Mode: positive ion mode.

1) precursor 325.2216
53.0030 4
53.0393 3
55.0187 3
55.0550 9 C4H7+
57.0344 77 C3H5O+
59.0501 100 C3H7O+
59.9166 3
67.0551 6 C5H7+
69.0706 5 C5H9+
71.0497 4
71.9541 3
73.0292 14 C3H5O2+
75.0448 59 C3H7O2+
85.0655 4 C5H9O+
89.0602 9 C4H9O2+
91.0549 5 C7H7+
93.0706 4 C7H9+
95.0493 6 C6H7O+
97.0652 7 C6H9O+
98.9847 6
99.0444 5 C5H7O2+
99.0807 6 C6H11O+
100.1125 35
105.0699 7 C8H9+
113.0600 6 C6H9O2+
115.0757 29 C6H11O2+
117.0912 8 C6H13O2+
117.1178 3
119.0856 4 C9H11+
121.1012 4 C9H13+
130.1595 5
133.0858 52 C6H13O3+
173.1174 14 C9H17O3+
191.1278 9 C9H19O4+
309.1346 6
325.2220 7 precursor
Result: C15H33O7+; most likely C15H32O7 as [M+H]+. No structure assigned. Confidence 0.89. Eluted at 4.5 min.
Candidates for C15H32O7 [M+H]+, with the chance of each: CC(O)COCC(COCC(C)OCC(C)O)OCC(C)O (12%); CC(O)COC(C)COCC(O)COC(C)COC(C)CO (5%); other (83%)

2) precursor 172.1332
55.0187 3
55.0551 32 C4H7+
57.0343 3
58.0659 11
59.0500 10 C3H7O+
67.0550 78 C5H7+
69.0343 23 C4H5O+
69.0705 7 C5H9+
70.0658 3
71.0497 8 C4H7O+
71.9299 4
72.0451 20
72.0815 2
74.0607 7
79.0550 3
81.0704 9 C6H9+ loss of C3H9NO2
83.0497 2
83.0861 8 C6H11+ loss of C3H7NO2
85.0652 2
89.0715 8
91.0547 3
95.0857 3
97.0081 7
100.1127 4
107.9512 3
109.1014 66 C8H13+ loss of CH5NO2
110.1044 2
119.0857 2
125.0966 3
125.9616 3
126.0914 100
127.0951 11
130.0170 3
148.0180 3
148.9772 9
154.0865 10
Result: The ion is C9H18NO2+. A better scan would help confirm this. Confidence 0.98. Eluted at 1.7 min.

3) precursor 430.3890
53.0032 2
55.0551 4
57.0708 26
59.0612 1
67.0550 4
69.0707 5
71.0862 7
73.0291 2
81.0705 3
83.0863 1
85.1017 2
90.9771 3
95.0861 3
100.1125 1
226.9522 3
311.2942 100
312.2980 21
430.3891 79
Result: The ion is C25H52NO4+. Eluted at 12.8 min.

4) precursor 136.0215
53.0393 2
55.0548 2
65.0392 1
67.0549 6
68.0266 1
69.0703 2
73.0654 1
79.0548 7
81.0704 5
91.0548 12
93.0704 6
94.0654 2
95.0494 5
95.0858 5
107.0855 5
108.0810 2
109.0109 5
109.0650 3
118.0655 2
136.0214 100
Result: Ion formula probably C7H6NS+. This spectrum alone may not be enough to confirm it. Eluted at 6.0 min.

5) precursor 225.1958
55.0549 5 C4H7+
56.9430 3
58.0658 5 C3H8N+
60.0815 2
67.0548 4 C5H7+
69.0455 6 C3H5N2+
69.0704 4
72.9377 5
79.0546 5 C6H7+
81.0454 9 C4H5N2+
81.0704 3
82.0531 9
91.0546 9 C7H7+
93.0702 11 C7H9+
95.0608 69 C5H7N2+
95.0858 2
96.0632 2
96.0689 7
109.0761 8 C6H9N2+
113.9643 7
121.0648 4
121.0759 11 C7H9N2+
122.0839 2
123.0920 1
131.9743 4
135.0919 1
137.1072 2
141.9581 3
150.0262 4
151.1231 1
159.9689 7
161.9701 1
165.0544 7
207.1854 100 C13H23N2+ loss of H2O
208.1889 15
225.1957 97 precursor
Result: C13H25N2O+; most likely C13H24N2O as [M+H]+. No structure assigned. Confidence 0.87. Eluted at 0.1 min.
Candidates for C13H24N2O [M+H]+, with the chance of each: 1-(1H-imidazol-2-yl)decan-1-ol, CCCCCCCCCC(O)c1ncc[nH]1 (10%); 1-(1H-imidazol-2-yl)decan-2-ol, CCCCCCCCC(O)Cc1ncc[nH]1 (5%); other (85%)

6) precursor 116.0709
53.0030 4
55.0188 46 C3H3O+ loss of C2H7NO
55.0550 4
56.0504 34 C3H6N+ loss of C2H4O2
56.9658 4
57.0707 2
58.0661 28 C3H8N+ loss of C2H2O2
59.0501 16 C3H7O+ loss of C2H3NO
60.0453 2
63.0109 2
69.0707 11
69.9834 2
70.0659 79 C4H8N+ loss of CH2O2
71.0499 71 C4H7O+ loss of CH3NO
71.0863 3
72.0452 18 C3H6NO+ loss of C2H4O
72.0817 3
74.0608 27 C3H8NO+ loss of C2H2O
74.0970 5
75.0449 2
80.0581 3
81.0341 2
84.0450 35 C4H6NO+ loss of CH4O
86.0611 2
87.0446 26 C4H7O2+ loss of CH3N
98.0321 3
98.0606 13 C5H8NO+ loss of H2O
98.0667 2
98.0971 5
99.0083 2
99.0445 100 C5H7O2+ loss of NH3
100.0478 4
116.0707 16 precursor
Result: Ion formula probably C5H10NO2+. Confidence 0.71. Eluted at 1.1 min.

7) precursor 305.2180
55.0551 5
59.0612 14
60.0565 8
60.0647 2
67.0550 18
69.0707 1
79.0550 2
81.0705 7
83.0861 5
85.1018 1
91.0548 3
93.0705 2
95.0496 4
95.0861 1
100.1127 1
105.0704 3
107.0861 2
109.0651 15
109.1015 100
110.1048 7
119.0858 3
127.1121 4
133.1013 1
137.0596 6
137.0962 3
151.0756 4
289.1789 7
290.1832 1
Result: Low-mass fragments fit 83.0861 C6H11+, 81.0705 C6H9+. Ranked ion formulas (unconfirmed): C13H29N4O4+ (67% of fragment height). Eluted at 7.6 min.

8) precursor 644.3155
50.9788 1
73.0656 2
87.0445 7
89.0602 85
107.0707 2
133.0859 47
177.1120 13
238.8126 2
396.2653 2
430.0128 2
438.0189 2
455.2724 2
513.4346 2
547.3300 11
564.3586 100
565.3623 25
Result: Low-mass fragments fit 133.0859 C6H13O3+, 89.0602 C4H9O2+, 87.0445 C4H7O2+. Commonly read as 133.0859 (polyethylene glycol unit), 89.0602 (polyethylene glycol unit), though other structures fit. Eluted at 4.5 min.

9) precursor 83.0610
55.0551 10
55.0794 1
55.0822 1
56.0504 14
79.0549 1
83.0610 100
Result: Mass differences fit HCN to 56.0504. Eluted at 3.2 min.

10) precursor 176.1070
55.0186 6 C3H3O+
55.0551 8 C4H7+
55.9351 3
56.0507 3
59.0499 5 C3H7O+
65.0393 22 C5H5+
67.0549 3
79.0548 5 C6H7+ loss of C5H7NO
80.0501 14 C5H6N+ loss of C6H8O
81.0706 5 C6H9+ loss of C5H5NO
84.0451 5 C4H6NO+ loss of C7H8
91.0548 42 C7H7+ loss of C4H7NO
93.0341 4
97.0080 8
98.0602 4
105.0703 7 C8H9+ loss of C3H5NO
107.0860 4 C8H11+ loss of C3H3NO
115.0545 5 C9H7+ loss of C2H7NO
117.0701 60 C9H9+ loss of C2H5NO
119.0857 4
121.0286 14
121.1012 4 C9H13+ loss of C2HNO
125.0027 6
131.0858 4
132.1138 3
149.0234 100
159.0797 6
176.1068 55 precursor
Result: Ion formula probably C11H14NO+. Confidence 0.89. Eluted at 5.8 min.

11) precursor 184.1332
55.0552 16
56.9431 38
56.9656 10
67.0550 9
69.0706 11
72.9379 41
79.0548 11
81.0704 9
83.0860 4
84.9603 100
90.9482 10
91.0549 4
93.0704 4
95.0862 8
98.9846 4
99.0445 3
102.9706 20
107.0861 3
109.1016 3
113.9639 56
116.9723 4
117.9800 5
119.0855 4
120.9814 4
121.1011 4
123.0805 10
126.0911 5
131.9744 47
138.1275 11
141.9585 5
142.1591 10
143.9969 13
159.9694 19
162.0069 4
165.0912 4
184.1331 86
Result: Ion formula probably C10H18NO2+. Much of the strong signal is not assigned to this ion. Eluted at 3.7 min.

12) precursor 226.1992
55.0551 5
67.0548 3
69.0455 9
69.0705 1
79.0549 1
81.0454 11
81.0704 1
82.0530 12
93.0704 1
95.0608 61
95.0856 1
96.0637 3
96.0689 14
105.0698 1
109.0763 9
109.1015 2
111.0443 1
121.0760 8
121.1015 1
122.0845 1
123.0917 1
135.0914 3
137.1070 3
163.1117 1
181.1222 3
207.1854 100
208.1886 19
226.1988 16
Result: C13H25N2O+; most likely C13H24N2O as [M+H]+. No structure assigned. What was isolated is the M+1 isotope of that ion. Confidence 0.93. Eluted at 4.8 min.

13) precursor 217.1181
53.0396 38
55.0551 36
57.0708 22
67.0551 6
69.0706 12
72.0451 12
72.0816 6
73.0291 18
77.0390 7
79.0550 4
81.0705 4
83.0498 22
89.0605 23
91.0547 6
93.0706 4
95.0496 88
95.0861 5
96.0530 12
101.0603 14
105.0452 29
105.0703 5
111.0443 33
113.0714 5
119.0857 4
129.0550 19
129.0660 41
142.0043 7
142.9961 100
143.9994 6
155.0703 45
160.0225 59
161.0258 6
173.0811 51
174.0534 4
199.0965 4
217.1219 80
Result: Low-mass fragments fit 173.0811 C8H13O4+, 155.0703 C8H11O3+, 129.0660 C5H9N2O2+, 129.0550 C6H9O3+, 111.0443 C6H7O2+, 101.0603 C5H9O2+, 95.0496 C6H7O+. Eluted at 3.3 min.

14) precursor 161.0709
55.0550 1
56.9431 1
56.9655 1
65.0392 1 C5H5+ loss of C4H4N2O
72.0812 1
72.9379 1
79.0549 1 C6H7+ loss of C3H2N2O
84.0158 1
84.9603 13
92.0500 7 C6H6N+ loss of C3H3NO
95.0495 3 C6H7O+ loss of C3H2N2
97.1021 1
102.9706 1
105.0700 1 C8H9+ loss of CN2O
113.9639 3
116.0493 2 C8H6N+ loss of CH3NO
117.0575 2 C8H7N+•
118.0655 1 C8H8N+ loss of HNCO
120.0445 7 C7H6NO+ loss of C2H3N
120.9797 1
125.0960 1
131.9741 2
133.1011 1
144.0444 1 C9H6NO+ loss of NH3
145.0512 1
161.0707 100 precursor
Result: Ion formula probably C9H9N2O+. Confidence 0.84. Eluted at 2.3 min.

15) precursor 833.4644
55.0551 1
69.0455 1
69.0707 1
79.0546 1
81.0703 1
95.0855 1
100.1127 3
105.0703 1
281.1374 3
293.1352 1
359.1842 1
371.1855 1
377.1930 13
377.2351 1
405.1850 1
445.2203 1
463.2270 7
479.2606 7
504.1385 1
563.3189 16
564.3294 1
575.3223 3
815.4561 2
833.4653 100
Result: Mass differences fit H2O to 815.4561. Low-mass fragments fit 105.0703 C8H9+, 100.1127 C6H14N+, 95.0855 C7H11+, 81.0703 C6H9+, 79.0546 C6H7+. Eluted at 11.5 min.

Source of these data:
Source given for the study: Water
Study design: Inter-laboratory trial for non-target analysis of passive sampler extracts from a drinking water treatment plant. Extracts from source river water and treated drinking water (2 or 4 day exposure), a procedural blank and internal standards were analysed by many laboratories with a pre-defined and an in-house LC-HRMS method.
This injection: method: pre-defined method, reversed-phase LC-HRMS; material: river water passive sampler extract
